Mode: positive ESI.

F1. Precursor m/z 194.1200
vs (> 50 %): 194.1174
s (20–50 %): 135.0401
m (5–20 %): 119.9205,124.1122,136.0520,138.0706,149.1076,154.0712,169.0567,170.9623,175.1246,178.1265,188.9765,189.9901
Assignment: Unknown. Elutes at 11.0 min.

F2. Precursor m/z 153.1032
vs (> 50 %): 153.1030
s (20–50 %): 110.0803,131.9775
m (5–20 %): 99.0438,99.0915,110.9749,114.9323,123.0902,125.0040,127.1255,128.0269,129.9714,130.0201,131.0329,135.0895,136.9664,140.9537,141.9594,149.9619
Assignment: The ion is C8H13N2O+. This scan alone may not settle the call. Elutes at 11.1 min.

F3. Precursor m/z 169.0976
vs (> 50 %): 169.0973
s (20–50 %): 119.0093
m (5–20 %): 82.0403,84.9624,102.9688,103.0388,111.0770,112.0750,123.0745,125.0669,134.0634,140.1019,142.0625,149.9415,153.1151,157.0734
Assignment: Tentative composition C8H13N2O2+. This scan alone may not settle the call. Elutes at 11.2 min.

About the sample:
Source: Escherichia coli
MS platform: maXis 4G
Preparation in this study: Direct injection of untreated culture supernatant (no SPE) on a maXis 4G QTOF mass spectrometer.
This injection: method: direct injection, maXis 4G; extract: untreated, no SPE; material: culture supernatant; setting: American Gut bloom isolates
Study: AMG Bloom Attack untreated supernatant
Accession: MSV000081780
